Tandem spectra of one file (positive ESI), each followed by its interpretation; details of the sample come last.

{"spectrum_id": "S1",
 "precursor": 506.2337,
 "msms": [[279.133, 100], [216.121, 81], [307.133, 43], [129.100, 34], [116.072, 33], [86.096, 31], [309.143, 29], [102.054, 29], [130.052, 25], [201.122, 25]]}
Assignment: Tentative composition C21H36N3O11+. A better scan would help confirm this. Confidence 0.84. Retention time: 1.3 min.
Peaks: 86.096: C5H12N+; 130.052: C8H6N2+•; 279.133: C14H19N2O4+

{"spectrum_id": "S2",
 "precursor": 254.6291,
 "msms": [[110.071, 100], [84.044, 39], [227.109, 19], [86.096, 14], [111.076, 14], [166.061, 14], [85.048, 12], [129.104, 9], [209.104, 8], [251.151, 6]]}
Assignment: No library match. No confident formula. Retention time: 1.5 min.

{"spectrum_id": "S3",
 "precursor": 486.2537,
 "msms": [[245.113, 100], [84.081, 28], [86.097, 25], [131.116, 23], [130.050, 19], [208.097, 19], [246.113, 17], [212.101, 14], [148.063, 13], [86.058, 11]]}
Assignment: Tentative composition C21H36N5O8+. A better scan would help confirm this. Confidence 0.70. Retention time: 1.6 min.
Peaks: 84.081: C5H10N+; 86.097: C5H12N+; 130.050: C5H8NO3+; 148.063: C6H6N5+; 208.097: C11H14NO3+; 245.113: C10H17N2O5+; 246.113: C14H16NO3+

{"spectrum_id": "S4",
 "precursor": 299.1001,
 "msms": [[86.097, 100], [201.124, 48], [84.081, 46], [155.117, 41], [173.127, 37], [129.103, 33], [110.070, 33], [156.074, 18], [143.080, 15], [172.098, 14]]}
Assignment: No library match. No confident formula. Neutral losses: H3PO4 to 201.124. Small ions: 129.103 C6H13N2O+, 86.097 C5H12N+, 84.081 C5H10N+. Retention time: 1.4 min.

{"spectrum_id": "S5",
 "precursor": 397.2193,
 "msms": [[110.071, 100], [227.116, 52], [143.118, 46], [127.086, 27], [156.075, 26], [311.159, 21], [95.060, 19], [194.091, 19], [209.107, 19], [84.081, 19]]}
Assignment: Tentative composition C17H29N6O5+. Confidence 0.53. Retention time: 1.5 min.
Peaks: 84.081: C5H10N+; 95.060: C5H7N2+; 110.071: C5H8N3+; 127.086: C6H11N2O+; 143.118: C7H15N2O+; 209.107: C14H13N2+ (C3H16N4O5 lost); 227.116: C11H17NO4+•

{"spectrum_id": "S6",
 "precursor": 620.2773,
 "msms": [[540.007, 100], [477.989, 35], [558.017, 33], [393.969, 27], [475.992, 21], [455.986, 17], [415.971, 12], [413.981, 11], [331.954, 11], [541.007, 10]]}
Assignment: Ion formula C25H42N5O13+; adduct and structure open. A better scan would help confirm this. Some main peaks are unassigned, so the spectrum may be mixed. Retention time: 1.5 min.

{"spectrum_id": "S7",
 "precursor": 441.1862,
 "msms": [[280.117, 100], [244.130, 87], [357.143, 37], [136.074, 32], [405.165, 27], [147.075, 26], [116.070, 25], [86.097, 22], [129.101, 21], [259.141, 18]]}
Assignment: Ion C20H29N2O9+, likely [M+H]+ of C20H28N2O9; structure open. Likely class: Carboxylic acids and derivatives. A better scan would help confirm this. Confidence 0.86. Retention time: 1.4 min.
Peaks: 86.097: C5H12N+; 116.070: C5H10NO2+; 280.117: C14H18NO5+ (C6H11NO4 lost); 357.143: C19H21N2O5+ (CH8O4 lost); 405.165: C20H25N2O7+ (2 H2O lost)
Chance of each structure for C20H28N2O9 [M+H]+: 6% O=C(CNC(Cc1ccc(O)cc1)C(=O)N1CCCC1C(=O)O)C(O)C(O)C(O)CO (in silico); 5% O=C(O)C1CCCN1C(=O)C(Cc1ccc(O)cc1)NCC1(O)OC(CO)C(O)C1O (in silico); 89% not listed

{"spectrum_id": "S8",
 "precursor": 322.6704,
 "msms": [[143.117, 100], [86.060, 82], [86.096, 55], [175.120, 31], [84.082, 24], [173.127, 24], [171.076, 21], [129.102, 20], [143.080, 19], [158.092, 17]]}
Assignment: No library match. No confident formula. Small ions: 86.096 C5H12N+, 86.060 C4H8NO+, 84.082 C5H10N+. Retention time: 1.4 min.

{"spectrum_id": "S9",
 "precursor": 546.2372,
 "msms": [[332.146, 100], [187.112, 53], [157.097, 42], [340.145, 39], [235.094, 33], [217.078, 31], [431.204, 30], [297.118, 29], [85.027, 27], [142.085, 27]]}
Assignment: Tentative composition C22H36N5O11+. A better scan would help confirm this. Confidence 0.72. Retention time: 1.5 min.
Peaks: 157.097: C7H13N2O2+; 187.112: C13H15O+; 235.094: C11H13N3O3+•; 332.146: C13H22N3O7+; 340.145: C10H22N5O8+; 431.204: C19H31N2O9+ (C3H5N3O2 lost)

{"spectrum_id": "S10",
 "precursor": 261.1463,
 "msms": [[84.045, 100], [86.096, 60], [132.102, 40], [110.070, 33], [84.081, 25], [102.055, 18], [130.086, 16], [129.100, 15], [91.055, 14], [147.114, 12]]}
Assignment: Ion C11H21N2O5+, likely [M+H]+ of C11H20N2O5; structure open. A better scan would help confirm this. Confidence 0.74. Retention time: 1.4 min.
Peaks: 84.045: C4H6NO+ (C7H15NO4 lost); 84.081: C5H10N+ (C6H11NO5 lost); 86.096: C5H12N+ (C6H9NO5 lost); 102.055: C4H8NO2+ (C7H13NO3 lost); 130.086: C6H12NO2+ (C5H9NO3 lost); 132.102: C6H14NO2+ (C5H7NO3 lost)
Chance of each structure for C11H20N2O5 [M+H]+: 15% Glu-Leu, CC(C)CC(NC(=O)C(N)CCC(=O)O)C(=O)O; 5% gamma-Glutamylleucine, CC(C)CC(NC(=O)CCC(N)C(=O)O)C(=O)O; 5% gamma-Glu-Ile, CCC(C)C(NC(=O)CCC(N)C(=O)O)C(=O)O; 75% not listed

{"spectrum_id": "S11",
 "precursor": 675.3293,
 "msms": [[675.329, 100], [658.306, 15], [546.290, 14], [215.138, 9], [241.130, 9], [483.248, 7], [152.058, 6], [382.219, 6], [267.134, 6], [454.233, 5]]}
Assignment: Ion C27H47N8O12+, likely [M+H]+ of C27H46N8O12; structure open. A better scan would help confirm this. Confidence 0.78. Retention time: 1.3 min.
Peaks: 152.058: C7H8N2O2+•; 241.130: C10H17N4O3+; 658.306: C27H44N7O12+ (NH3 lost); 675.329: C27H47N8O12+ (precursor)
Chance of each structure for C27H46N8O12 [M+H]+: 12% CC(C)CC(NC(=O)C(CCC(=O)O)NC(=O)C(N)CCCN=C(N)N)C(=O)NC(CCC(=O)O)C(=O)NC(CCC(=O)O)C(=O)O; 3% CCC(C)C(NC(=O)C(CCC(=O)O)NC(=O)C(N)CCCNC(=N)N)C(=O)NC(CCC(=O)O)C(=O)NC(CCC(=O)O)C(=O)O (in silico); 85% not listed

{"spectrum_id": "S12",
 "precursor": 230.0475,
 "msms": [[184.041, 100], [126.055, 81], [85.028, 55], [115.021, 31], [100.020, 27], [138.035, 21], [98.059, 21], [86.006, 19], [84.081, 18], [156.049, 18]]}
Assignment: Ion C9H12NO4S+, likely [M+H]+ of C9H11NO4S; structure open. Likely class: Carboxylic acids and derivatives. Confidence 0.70. Retention time: 1.4 min.
Peaks: 84.081: C5H10N+ (C4H2O4S lost); 85.028: C4H5O2+ (C5H7NO2S lost); 86.006: C3H4NS+ (C6H8O4 lost); 98.059: C5H8NO+ (C4H4O3S lost); 115.021: C5H7OS+ (C4H5NO3 lost); 126.055: C6H8NO2+ (C3H4O2S lost)

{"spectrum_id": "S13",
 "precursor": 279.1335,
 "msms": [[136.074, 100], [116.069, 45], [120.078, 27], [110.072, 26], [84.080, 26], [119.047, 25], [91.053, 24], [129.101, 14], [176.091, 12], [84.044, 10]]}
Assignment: Ion C14H19N2O4+, likely [M+H]+ of C14H18N2O4; structure open. Likely class: Carboxylic acids and derivatives. Confidence 0.82. Retention time: 1.5 min.
Peaks: 84.044: C4H6NO+ (C10H13NO3 lost); 91.053: C7H7+ (C7H12N2O4 lost); 176.091: C7H14NO4+ (C7H5N lost)
Chance of each structure for C14H18N2O4 [M+H]+: 14% tyrosyl-proline, NC(Cc1ccc(O)cc1)C(=O)N1CCCC1C(=O)O; 86% not listed

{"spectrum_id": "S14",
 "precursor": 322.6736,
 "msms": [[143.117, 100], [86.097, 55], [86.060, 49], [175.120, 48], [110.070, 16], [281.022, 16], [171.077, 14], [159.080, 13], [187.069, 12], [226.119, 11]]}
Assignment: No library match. No confident formula. Small ions: 86.097 C5H12N+, 86.060 C4H8NO+. Retention time: 1.4 min.

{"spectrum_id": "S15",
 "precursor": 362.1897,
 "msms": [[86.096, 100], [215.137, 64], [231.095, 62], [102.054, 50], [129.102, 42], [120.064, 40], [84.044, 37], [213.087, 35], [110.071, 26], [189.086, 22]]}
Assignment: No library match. No confident formula. Small ions: 110.071 C5H8N3+, 102.054 C4H8NO2+, 86.096 C5H12N+, 84.044 C4H6NO+. Retention time: 1.3 min.

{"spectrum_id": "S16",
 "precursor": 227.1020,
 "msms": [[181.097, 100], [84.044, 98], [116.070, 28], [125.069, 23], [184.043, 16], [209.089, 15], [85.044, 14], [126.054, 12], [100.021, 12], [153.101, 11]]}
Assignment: Ion C10H15N2O4+, likely [M+H]+ of C10H14N2O4; structure open. A better scan would help confirm this. Confidence 0.78. Retention time: 1.3 min.
Peaks: 84.044: C4H6NO+ (C6H9NO3 lost); 116.070: C5H10NO2+ (C5H5NO2 lost); 181.097: C9H13N2O2+ (CH2O2 lost)

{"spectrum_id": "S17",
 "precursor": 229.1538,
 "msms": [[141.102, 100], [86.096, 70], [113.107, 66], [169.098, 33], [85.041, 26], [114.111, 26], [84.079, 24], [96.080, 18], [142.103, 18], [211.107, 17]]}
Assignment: Ion C11H21N2O3+, likely [M+H]+ of C11H20N2O3; structure open. A better scan would help confirm this. Confidence 0.82. Retention time: 1.6 min.
Peaks: 86.096: C5H12N+ (C6H9NO3 lost); 96.080: C6H10N+ (C5H11NO3 lost); 113.107: C6H13N2+ (C5H8O3 lost); 141.102: C7H13N2O+ (C4H8O2 lost)

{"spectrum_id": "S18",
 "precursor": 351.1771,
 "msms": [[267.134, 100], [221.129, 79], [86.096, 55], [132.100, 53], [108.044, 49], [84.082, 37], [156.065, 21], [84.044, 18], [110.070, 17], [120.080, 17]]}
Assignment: Ion C14H27N2O8+, likely [M+H]+ of C14H26N2O8; structure open. Likely class: Carboxylic acids and derivatives. A better scan would help confirm this. Confidence 0.90. Retention time: 1.3 min.
Peaks: 84.044: C4H6NO+; 84.082: C5H10N+; 86.096: C5H12N+; 108.044: C6H6NO+; 120.080: C8H10N+; 156.065: C7H10NO3+ (C7H17NO5 lost); 221.129: C12H17N2O2+ (C2H10O6 lost); 267.134: C13H19N2O4+ (CH8O4 lost)

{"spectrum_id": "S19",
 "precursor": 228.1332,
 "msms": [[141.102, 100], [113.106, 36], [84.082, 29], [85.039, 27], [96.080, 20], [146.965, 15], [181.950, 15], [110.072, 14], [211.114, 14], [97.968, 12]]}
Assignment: Ion C10H18N3O3+, likely [M+H]+ of C10H17N3O3; structure open. A better scan would help confirm this. Confidence 0.90. Retention time: 1.5 min.
Peaks: 84.082: C5H10N+ (C5H8N2O3 lost); 85.039: C3H5N2O+ (C7H13NO2 lost); 96.080: C6H10N+ (C4H8N2O3 lost); 110.072: C5H8N3+ (C5H10O3 lost); 141.102: C7H13N2O+ (C3H5NO2 lost)
Chance of each structure for C10H17N3O3 [M+H]+: 12% CC(C)CC1NC(=O)C(CC(N)=O)NC1=O; 12% Cordycedipeptide A, CCC(C)C1NC(=O)C(CC(N)=O)NC1=O; 76% not listed

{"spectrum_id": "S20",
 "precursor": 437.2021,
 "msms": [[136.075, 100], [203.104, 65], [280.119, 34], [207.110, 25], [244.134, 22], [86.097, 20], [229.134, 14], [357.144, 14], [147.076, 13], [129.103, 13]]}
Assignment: Tentative composition C20H29N4O7+. A better scan would help confirm this. Confidence 0.77. Retention time: 1.4 min.
Peaks: 86.097: C5H12N+; 129.103: C6H13N2O+; 136.075: C8H10NO+; 147.076: C5H11N2O3+; 203.104: C8H15N2O4+; 229.134: C14H17N2O+; 244.134: C15H18NO2+ (C5H11N3O5 lost); 280.119: C14H18NO5+ (C6H11N3O2 lost); 357.144: C19H21N2O5+ (CH8N2O2 lost)

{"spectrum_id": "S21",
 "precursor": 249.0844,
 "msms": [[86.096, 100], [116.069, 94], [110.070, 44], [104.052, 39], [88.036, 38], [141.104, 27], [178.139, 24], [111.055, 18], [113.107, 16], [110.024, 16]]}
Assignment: Tentative composition C10H14N2NaO4+. A better scan would help confirm this. Retention time: 1.4 min.

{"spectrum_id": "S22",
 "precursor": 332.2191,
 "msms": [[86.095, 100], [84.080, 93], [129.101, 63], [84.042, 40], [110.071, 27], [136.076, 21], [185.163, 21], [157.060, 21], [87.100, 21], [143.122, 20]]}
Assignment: Tentative composition C15H30N3O5+. A better scan would help confirm this. Retention time: 1.6 min.

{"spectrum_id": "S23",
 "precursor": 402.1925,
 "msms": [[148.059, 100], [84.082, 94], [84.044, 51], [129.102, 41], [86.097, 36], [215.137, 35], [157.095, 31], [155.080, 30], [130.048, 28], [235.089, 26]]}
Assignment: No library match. No confident formula. Small ions: 86.097 C5H12N+, 84.044 C4H6NO+. Retention time: 1.7 min.

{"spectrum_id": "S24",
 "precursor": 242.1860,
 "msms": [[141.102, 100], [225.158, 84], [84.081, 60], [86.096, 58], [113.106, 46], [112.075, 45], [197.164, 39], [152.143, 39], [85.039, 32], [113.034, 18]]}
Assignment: Ion C12H24N3O2+, likely [M+H]+ of C12H23N3O2; structure open. Confidence 0.72. Retention time: 1.3 min.
Peaks: 84.081: C5H10N+ (C7H14N2O2 lost); 86.096: C5H12N+ (C7H12N2O2 lost); 112.075: C6H10NO+ (C6H14N2O lost); 113.034: C4H5N2O2+ (C8H19N lost); 141.102: C7H13N2O+ (C5H11NO lost); 152.143: C10H18N+ (C2H6N2O2 lost); 197.164: C11H21N2O+ (CH3NO lost); 225.158: C12H21N2O2+ (NH3 lost)
Chance of each structure for C12H23N3O2 [M+H]+: 40% 3-(4-aminobutyl)-6-(2-methylpropyl)piperazine-2,5-dione, CC(C)CC1NC(=O)C(CCCCN)NC1=O; 10% 3-(4-aminobutyl)-6-[(2S)-butan-2-yl]piperazine-2,5-dione, CCC(C)C1NC(=O)C(CCCCN)NC1=O (in silico); 50% not listed

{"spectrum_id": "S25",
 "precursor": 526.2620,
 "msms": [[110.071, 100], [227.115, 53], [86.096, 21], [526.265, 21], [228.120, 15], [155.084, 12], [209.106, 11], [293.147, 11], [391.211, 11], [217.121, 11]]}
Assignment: Tentatively CC(C)CC(NC(=O)CNC(=O)C(N)CCC(=O)O)C(=O)NC(Cc1cnc[nH]1)C(=O)NC(C)C(=O)O or a related isomer (C22H35N7O8, [M+H]+). Likely class: Polypeptides. Confidence 0.50. Retention time: 1.5 min.
Peaks: 86.096: C5H12N+; 110.071: C5H8N3+; 209.106: C14H13N2+; 217.121: C10H13N6+; 227.115: C9H15N4O3+; 526.265: C22H36N7O8+ (precursor)
Chance of each structure for C22H35N7O8 [M+H]+: 13% CC(C)CC(NC(=O)CNC(=O)C(N)CCC(=O)O)C(=O)NC(Cc1cnc[nH]1)C(=O)NC(C)C(=O)O; 87% not listed

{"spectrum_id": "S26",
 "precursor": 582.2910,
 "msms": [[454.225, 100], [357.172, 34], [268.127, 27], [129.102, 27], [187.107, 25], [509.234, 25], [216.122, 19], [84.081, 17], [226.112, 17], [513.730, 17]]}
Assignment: Tentative composition C25H40N7O9+. A better scan would help confirm this. Confidence 0.58. Retention time: 1.6 min.
Peaks: 84.081: C5H10N+; 129.102: C6H13N2O+; 187.107: C8H15N2O3+; 216.122: C10H18NO4+; 454.225: C15H32N7O9+ (C10H8 lost); 509.234: C22H33N6O8+ (C3H7NO lost)

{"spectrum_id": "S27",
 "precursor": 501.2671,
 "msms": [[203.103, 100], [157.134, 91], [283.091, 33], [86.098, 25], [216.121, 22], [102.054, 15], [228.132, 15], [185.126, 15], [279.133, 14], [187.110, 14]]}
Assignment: Tentative composition C21H37N6O8+. Confidence 0.52. Retention time: 1.4 min.
Peaks: 157.134: C8H17N2O+; 187.110: C11H13N3+•; 228.132: C5H18N5O5+; 283.091: C10H13N5O5+•

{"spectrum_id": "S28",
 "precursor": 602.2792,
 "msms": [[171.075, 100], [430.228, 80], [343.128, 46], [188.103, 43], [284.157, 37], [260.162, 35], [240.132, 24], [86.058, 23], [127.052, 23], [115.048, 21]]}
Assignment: Ion C24H40N7O11+, likely [M+H]+ of C24H39N7O11; structure open. Likely class: Carboxylic acids and derivatives. A better scan would help confirm this. Confidence 0.87. Retention time: 1.5 min.
Peaks: 171.075: C5H9N5O2+•; 188.103: C7H14N3O3+; 260.162: C12H18N7+; 284.157: C8H22N5O6+; 343.128: C15H21NO8+•

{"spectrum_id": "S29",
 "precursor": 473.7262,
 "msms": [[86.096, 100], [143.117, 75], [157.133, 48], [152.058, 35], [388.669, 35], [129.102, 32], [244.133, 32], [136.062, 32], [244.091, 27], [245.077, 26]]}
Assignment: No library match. No confident formula. Small ions: 86.096 C5H12N+. Retention time: 1.3 min.

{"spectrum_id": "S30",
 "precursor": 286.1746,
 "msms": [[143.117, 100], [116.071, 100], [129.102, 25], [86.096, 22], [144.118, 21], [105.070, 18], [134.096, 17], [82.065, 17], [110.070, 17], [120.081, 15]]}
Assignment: Ion C13H24N3O4+, likely [M+H]+ of C13H23N3O4; structure open. A better scan would help confirm this. Confidence 0.81. Retention time: 1.4 min.
Peaks: 82.065: C5H8N+; 86.096: C5H12N+; 105.070: C8H9+ (C5H15N3O4 lost); 110.070: C5H8N3+ (C8H16O4 lost); 116.071: C5H10NO2+ (C8H14N2O2 lost); 120.081: C8H10N+ (C5H14N2O4 lost); 129.102: C6H13N2O+ (C7H11NO3 lost); 134.096: C9H12N+ (C4H12N2O4 lost); 143.117: C7H15N2O+ (C6H9NO3 lost)
Chance of each structure for C13H23N3O4 [M+H]+: 10% Gly-Leu-Pro, CC(C)CC(NC(=O)CN)C(=O)N1CCCC1C(=O)O; 10% Gly-Ile-Pro, CCC(C)C(NC(=O)CN)C(=O)N1CCCC1C(=O)O; 9% Ala-Val-Pro, CC(N)C(=O)NC(C(=O)N1CCCC1C(=O)O)C(C)C; 9% CC(C)CC(N)C(=O)NCC(=O)N1CCCC1C(=O)O; 6% Ile-Gly-Pro, CCC(C)C(N)C(=O)NCC(=O)N1CCCC1C(=O)O; 56% not listed

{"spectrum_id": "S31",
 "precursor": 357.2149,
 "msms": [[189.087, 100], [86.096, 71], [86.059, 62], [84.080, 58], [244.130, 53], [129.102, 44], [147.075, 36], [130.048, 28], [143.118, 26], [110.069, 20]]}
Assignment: Ion C16H29N4O5+, likely [M+H]+ of C16H28N4O5; structure open. A better scan would help confirm this. Confidence 0.76. Retention time: 1.4 min.
Peaks: 84.080: C5H10N+; 86.096: C5H12N+; 129.102: C6H13N2O+; 143.118: C7H15N2O+; 189.087: C7H13N2O4+ (C9H16N2O lost); 244.130: C10H18N3O4+ (C6H11NO lost)
Chance of each structure for C16H28N4O5 [M+H]+: 28% Ile-Pro-Gln, CCC(C)C(N)C(=O)N1CCCC1C(=O)NC(CCC(N)=O)C(=O)O; 14% Leu-Pro-Gln, CC(C)CC(N)C(=O)N1CCCC1C(=O)NC(CCC(N)=O)C(=O)O; 58% not listed

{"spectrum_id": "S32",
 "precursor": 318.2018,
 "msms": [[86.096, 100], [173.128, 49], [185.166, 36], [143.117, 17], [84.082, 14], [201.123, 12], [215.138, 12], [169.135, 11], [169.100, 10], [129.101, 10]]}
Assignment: Ion C14H28N3O5+, likely [M+H]+ of C14H27N3O5; structure open. A better scan would help confirm this. Confidence 0.79. Retention time: 1.2 min.
Peaks: 86.096: C5H12N+; 143.117: C7H15N2O+ (C7H13NO4 lost); 173.128: C8H17N2O2+ (C6H11NO3 lost); 201.123: C9H17N2O3+ (C5H11NO2 lost)
Chance of each structure for C14H27N3O5 [M+H]+: 12% Val-Leu-Ser, CC(C)CC(NC(=O)C(N)C(C)C)C(=O)NC(CO)C(=O)O; 7% Val-Ile-Ser, CCC(C)C(NC(=O)C(N)C(C)C)C(=O)NC(CO)C(=O)O; 7% Leu-Val-Ser, CC(C)CC(N)C(=O)NC(C(=O)NC(CO)C(=O)O)C(C)C; 5% Ile-Ser-Val, CCC(C)C(N)C(=O)NC(CO)C(=O)NC(C(=O)O)C(C)C; 4% Ser-Ile-Val, CCC(C)C(NC(=O)C(N)CO)C(=O)NC(C(=O)O)C(C)C; 65% not listed

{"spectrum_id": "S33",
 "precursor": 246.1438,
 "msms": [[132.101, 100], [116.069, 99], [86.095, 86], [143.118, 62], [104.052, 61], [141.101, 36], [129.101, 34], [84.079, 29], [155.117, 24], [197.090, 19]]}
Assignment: Tentative composition C10H20N3O4+. A better scan would help confirm this. Retention time: 1.4 min.

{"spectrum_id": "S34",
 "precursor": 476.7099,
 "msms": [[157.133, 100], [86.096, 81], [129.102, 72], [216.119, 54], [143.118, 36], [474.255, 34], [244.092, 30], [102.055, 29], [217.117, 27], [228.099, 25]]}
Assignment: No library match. No confident formula. Small ions: 102.055 C4H8NO2+, 86.096 C5H12N+. Retention time: 1.3 min.

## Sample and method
Organism or sample type: Gardnerella vaginalis
MS platform: maXis
Preparation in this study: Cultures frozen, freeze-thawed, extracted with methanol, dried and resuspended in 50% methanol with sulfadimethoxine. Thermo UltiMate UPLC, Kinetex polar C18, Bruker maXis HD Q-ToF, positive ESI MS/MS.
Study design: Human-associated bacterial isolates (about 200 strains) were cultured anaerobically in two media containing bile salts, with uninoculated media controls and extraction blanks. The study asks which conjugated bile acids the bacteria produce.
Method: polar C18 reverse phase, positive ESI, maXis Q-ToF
Strain: Gardnerella vaginalis JCP8151A
Extract: methanol
Medium: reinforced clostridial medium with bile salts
Material: bacterial culture
Time: 72 h anaerobic incubation
Dataset: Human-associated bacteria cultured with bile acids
